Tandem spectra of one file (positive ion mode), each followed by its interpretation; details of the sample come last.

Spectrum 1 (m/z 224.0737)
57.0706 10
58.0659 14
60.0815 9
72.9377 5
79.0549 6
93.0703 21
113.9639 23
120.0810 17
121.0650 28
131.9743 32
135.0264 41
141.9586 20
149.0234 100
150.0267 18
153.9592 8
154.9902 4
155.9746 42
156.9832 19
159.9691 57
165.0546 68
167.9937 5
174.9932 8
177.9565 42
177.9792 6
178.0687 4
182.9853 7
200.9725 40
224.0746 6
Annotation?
Tentative composition C11H14NO2S+. A better scan would help confirm this. Some main peaks are unassigned, so the spectrum may be mixed. The spectrum may be mixed. Retention time: 501 s. Energy setting: 30.

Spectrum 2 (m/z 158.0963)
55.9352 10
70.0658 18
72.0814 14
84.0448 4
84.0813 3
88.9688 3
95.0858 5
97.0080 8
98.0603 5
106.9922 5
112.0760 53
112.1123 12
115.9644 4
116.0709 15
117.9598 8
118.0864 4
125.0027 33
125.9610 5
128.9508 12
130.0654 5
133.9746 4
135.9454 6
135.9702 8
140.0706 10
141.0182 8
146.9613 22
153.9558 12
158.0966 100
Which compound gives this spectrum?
Small ions: 130.0654 C9H8N+, 95.0858 C7H11+, 70.0658 C4H8N+. Often a marker: 70.0658 (proline immonium); isomers are possible. No confident formula. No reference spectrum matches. The spectrum may be mixed. Retention time: 501 s. Energy setting: 30.

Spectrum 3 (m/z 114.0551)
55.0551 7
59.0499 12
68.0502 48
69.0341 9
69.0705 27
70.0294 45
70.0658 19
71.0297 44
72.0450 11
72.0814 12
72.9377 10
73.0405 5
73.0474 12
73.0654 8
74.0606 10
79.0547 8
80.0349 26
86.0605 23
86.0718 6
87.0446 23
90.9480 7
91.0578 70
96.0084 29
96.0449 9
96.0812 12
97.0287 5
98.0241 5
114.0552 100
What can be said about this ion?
Mass differences fit HCN to 87.0446, CO to 86.0605, CH2O2 to 68.0502. Fragment formulas: 70.0294 C3H4NO+, 68.0502 C4H6N+. Ion C5H8NO2+, likely [M+H]+ of C5H7NO2; structure open. The spectrum may be mixed. Retention time: 503 s. Energy setting: 30.

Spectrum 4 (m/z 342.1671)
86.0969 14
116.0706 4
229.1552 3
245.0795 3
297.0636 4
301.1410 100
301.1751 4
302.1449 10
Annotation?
Tentative composition C18H25NNaO4+. This ion alone may not settle the call. Retention time: 501 s. Energy setting: 30.

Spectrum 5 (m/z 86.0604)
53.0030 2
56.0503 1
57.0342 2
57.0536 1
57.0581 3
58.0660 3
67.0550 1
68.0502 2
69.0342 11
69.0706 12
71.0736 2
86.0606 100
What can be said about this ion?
Mass differences fit NH3 to 69.0342. Assigned ions: 69.0342 C4H5O+, 58.0660 C3H8N+, 57.0342 C3H5O+. Ion C4H8NO+, likely [M+H]+ of C4H7NO; structure open. The spectrum may be mixed. Retention time: 503 s. Energy setting: 30.
Possible structures (probability): 2-Pyrrolidinone, OC1=NCCC1 as [M+H]+ 0.12; gamma-Aminobutyric acid, NCCCC(=O)O as [M+H-H2O]+ 0.04; none of these 0.84

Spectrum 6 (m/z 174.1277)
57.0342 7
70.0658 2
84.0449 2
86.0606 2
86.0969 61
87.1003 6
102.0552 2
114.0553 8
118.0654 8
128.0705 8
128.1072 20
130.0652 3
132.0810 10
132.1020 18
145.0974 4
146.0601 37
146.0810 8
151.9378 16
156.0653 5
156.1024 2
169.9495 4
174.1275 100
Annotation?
Fragments: 132.0810 C9H10N+, 118.0654 C8H8N+, 86.0969 C5H12N+. Tentative composition C12H16N+. The spectrum may be mixed. Retention time: 500 s. Energy setting: 30.

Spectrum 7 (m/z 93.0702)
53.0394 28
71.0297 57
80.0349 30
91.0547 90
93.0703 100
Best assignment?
Tentative composition C7H9+. This spectrum alone may not be enough to confirm it. Retention time: 502 s. Energy setting: 30.

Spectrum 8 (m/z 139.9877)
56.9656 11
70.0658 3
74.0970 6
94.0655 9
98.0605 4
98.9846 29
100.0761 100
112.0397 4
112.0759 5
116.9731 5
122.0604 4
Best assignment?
No confident formula. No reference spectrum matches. The spectrum may be mixed. Retention time: 503 s. Energy setting: 30.

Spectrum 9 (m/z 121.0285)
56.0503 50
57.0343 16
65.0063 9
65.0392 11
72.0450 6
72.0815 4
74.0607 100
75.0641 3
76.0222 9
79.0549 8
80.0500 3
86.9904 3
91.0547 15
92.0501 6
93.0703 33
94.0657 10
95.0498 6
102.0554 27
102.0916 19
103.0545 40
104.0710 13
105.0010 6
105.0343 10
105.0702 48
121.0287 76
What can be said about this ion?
Tentative composition C7H5O2+. This spectrum alone may not be enough to confirm it. Retention time: 501 s. Energy setting: 30.

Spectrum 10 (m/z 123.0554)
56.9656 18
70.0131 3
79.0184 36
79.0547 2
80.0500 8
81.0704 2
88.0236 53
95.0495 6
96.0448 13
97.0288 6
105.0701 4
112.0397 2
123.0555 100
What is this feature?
Mass differences fit HCN to 96.0448, HNCO to 80.0500. Fragments: 96.0448 C5H6NO+, 80.0500 C5H6N+, 79.0184 C5H3O+. Ion C6H7N2O+, likely [M+H]+ of C6H6N2O; structure open. Retention time: 503 s. Energy setting: 30.

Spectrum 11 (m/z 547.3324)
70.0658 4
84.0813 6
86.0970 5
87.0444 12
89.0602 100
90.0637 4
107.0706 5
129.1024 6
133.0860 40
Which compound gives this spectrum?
Fragments: 133.0860 C6H13O3+, 89.0602 C4H9O2+. Likely dodecaethylene glycol, OCCOCCOCCOCCOCCOCCOCCOCCOCCOCCOCCOCCO (C24H50O13, [M+H]+). Class: Organooxygen compounds. Retention time: 501 s. Energy setting: 30.
Possible structures for C24H50O13 [M+H]+ (probability): dodecaethylene glycol, OCCOCCOCCOCCOCCOCCOCCOCCOCCOCCOCCOCCO 0.82; none of these 0.18

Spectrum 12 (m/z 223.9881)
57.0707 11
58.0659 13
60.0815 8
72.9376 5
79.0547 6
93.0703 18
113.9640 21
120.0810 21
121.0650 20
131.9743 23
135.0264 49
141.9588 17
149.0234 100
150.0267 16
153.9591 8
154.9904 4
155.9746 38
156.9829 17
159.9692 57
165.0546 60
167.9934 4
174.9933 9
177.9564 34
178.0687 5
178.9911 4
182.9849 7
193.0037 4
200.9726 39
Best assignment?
Reads as inorganic or metal-containing ion. A better scan would help confirm this. The spectrum may be mixed. Retention time: 501 s. Energy setting: 30.

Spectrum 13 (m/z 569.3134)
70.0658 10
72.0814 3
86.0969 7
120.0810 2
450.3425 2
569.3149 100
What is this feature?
Small ions: 86.0969 C5H12N+, 72.0814 C4H10N+, 70.0658 C4H8N+. Often a marker: 86.0969 (leucine or isoleucine immonium), 70.0658 (proline immonium); isomers are possible. No confident formula. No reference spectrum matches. Retention time: 502 s. Energy setting: 30.

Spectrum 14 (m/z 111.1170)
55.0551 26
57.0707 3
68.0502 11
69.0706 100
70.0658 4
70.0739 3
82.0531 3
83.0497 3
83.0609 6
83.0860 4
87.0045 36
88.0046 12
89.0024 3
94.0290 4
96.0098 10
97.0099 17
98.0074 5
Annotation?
Mass differences fit C3H6 to 69.0706. Tentative composition C8H15+. The spectrum may be mixed. Retention time: 504 s. Energy setting: 30.

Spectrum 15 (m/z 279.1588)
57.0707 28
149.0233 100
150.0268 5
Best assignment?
Fragments: 149.0233 C8H5O3+, 57.0707 C4H9+. Tentatively Dibutyl phthalate, CCCCOC(=O)c1ccccc1C(=O)OCCCC or a related isomer (C16H22O4, [M+H]+). Class: Benzene and substituted derivatives. Retention time: 503 s. Energy setting: 30.
Possible structures for C16H22O4 [M+H]+ (probability): Dibutyl phthalate, CCCCOC(=O)c1ccccc1C(=O)OCCCC 0.55; Diisobutyl phthalate, CC(C)COC(=O)c1ccccc1C(=O)OCC(C)C 0.11; none of these 0.34

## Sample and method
Source: Mus musculus
MS platform: Thermo Q Exactive Orbitrap
Sample metadata: method: positive mode; treatment: sham surgery; time: day 21 after surgery; material: kidney; strain: C57BL/6
Dataset: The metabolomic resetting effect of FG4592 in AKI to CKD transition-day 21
